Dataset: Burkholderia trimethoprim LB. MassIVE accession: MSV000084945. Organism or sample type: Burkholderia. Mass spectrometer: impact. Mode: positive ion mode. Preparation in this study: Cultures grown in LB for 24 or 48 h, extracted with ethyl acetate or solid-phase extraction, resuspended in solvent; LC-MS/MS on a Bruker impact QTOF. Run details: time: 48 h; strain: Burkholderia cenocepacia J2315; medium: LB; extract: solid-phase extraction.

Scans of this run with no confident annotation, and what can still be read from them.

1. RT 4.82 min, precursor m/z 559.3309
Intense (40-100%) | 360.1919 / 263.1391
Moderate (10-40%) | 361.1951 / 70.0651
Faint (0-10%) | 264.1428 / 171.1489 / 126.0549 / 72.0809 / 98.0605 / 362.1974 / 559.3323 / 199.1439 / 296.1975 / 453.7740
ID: Likely CC(C)C(N)C(=O)NC(C(=O)N1CCCC1C(=O)N1CCCC1C(=O)NC(Cc1ccccc1)C(=O)O)C(C)C or a close isomer (C29H43N5O6, [M+H]+). Class: Polypeptides. What was isolated is the M+1 isotope of that ion. Confidence 0.73.

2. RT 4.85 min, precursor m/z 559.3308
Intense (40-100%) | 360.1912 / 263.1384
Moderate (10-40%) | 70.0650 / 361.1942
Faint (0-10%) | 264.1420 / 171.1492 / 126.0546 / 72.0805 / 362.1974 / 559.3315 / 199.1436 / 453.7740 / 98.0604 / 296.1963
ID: Likely CC(C)C(N)C(=O)NC(C(=O)N1CCCC1C(=O)N1CCCC1C(=O)NC(Cc1ccccc1)C(=O)O)C(C)C or a close isomer (C29H43N5O6, [M+H]+). Class: Polypeptides. What was isolated is the M+1 isotope of that ion. Confidence 0.74.

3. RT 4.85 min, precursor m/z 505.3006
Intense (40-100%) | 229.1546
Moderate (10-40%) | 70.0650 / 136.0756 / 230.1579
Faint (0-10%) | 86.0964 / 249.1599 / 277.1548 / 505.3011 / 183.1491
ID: Tentatively CCC(C)C(NC(=O)C1CCCN1C(=O)C(NC(=O)C(N)Cc1ccc(O)cc1)C(C)CC)C(=O)O or a related isomer (C26H40N4O6, [M+H]+). Confidence 0.53.
Fragment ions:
  m/z 505.3011 C26H41N4O6+ precursor
  m/z 249.1599 C14H21N2O2+
  m/z 229.1546 C11H21N2O3+
  m/z 136.0756 C8H10NO+
  m/z 86.0964 C5H12N+
  m/z 70.0650 C4H8N+

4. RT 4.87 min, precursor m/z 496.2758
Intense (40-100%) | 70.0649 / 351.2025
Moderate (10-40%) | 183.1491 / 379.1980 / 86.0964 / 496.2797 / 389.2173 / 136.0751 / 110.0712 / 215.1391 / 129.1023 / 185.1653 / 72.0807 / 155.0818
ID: Likely formula C23H37N5O7 ([M+H]+, ion C23H38N5O7+). Confidence 0.78.
Fragment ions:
  m/z 496.2797 C23H38N5O7+ precursor
  m/z 389.2173 C20H29N4O4+
  m/z 379.1980 C18H27N4O5+
  m/z 351.2025 C17H27N4O4+
  m/z 215.1391 C10H19N2O3+
  m/z 185.1653 C10H21N2O+
  m/z 155.0818 C7H11N2O2+
  m/z 136.0751 C8H10NO+
  m/z 129.1023 C6H13N2O+
  m/z 110.0712 C5H8N3+
  m/z 86.0964 C5H12N+
  m/z 72.0807 C4H10N+
  m/z 70.0649 C4H8N+

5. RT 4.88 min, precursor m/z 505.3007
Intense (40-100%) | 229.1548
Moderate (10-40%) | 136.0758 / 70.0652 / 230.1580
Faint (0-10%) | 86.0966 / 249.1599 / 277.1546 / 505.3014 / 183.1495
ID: Tentatively CCC(C)C(NC(=O)C1CCCN1C(=O)C(NC(=O)C(N)Cc1ccc(O)cc1)C(C)CC)C(=O)O or a related isomer (C26H40N4O6, [M+H]+). Confidence 0.53.
Fragment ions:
  m/z 505.3014 C26H41N4O6+ precursor
  m/z 249.1599 C14H21N2O2+
  m/z 229.1548 C11H21N2O3+
  m/z 136.0758 C8H10NO+
  m/z 86.0966 C5H12N+
  m/z 70.0652 C4H8N+

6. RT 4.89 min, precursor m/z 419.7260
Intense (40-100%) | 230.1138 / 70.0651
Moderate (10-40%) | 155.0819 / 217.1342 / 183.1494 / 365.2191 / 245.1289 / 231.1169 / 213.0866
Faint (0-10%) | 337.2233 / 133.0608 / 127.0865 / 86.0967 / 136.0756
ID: By mass alone: 155.0819 C7H11N2O2+, 136.0756 C8H10NO+, 127.0865 C6H11N2O+, 86.0967 C5H12N+, 70.0651 C4H8N+. Commonly read as 70.0651 (proline immonium), though other structures fit. No formula scored well. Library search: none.

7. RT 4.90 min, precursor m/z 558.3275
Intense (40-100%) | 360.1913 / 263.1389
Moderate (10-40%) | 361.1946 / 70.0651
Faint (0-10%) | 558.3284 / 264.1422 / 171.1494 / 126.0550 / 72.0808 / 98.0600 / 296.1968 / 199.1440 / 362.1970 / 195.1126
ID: Likely CC(C)C(N)C(=O)NC(C(=O)N1CCCC1C(=O)N1CCCC1C(=O)NC(Cc1ccccc1)C(=O)O)C(C)C or a close isomer (C29H43N5O6, [M+H]+). Class: Polypeptides. Confidence 0.79.
Structure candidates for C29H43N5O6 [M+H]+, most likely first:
  0.79 CC(C)C(N)C(=O)NC(C(=O)N1CCCC1C(=O)N1CCCC1C(=O)NC(Cc1ccccc1)C(=O)O)C(C)C
  0.21 other
Fragment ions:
  m/z 558.3284 C29H44N5O6+ precursor
  m/z 360.1913 C19H26N3O4+
  m/z 263.1389 C14H19N2O3+
  m/z 171.1494 C9H19N2O+
  m/z 126.0550 C6H8NO2+
  m/z 70.0651 C4H8N+

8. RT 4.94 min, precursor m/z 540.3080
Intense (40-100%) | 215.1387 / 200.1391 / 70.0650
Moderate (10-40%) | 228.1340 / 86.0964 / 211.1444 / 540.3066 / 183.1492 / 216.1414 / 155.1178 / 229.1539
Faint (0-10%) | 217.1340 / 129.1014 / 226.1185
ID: By mass alone: 155.1178 C8H15N2O+, 86.0964 C5H12N+, 70.0650 C4H8N+. Commonly read as 86.0964 (leucine or isoleucine immonium), 70.0650 (proline immonium), though other structures fit. No formula scored well. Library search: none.
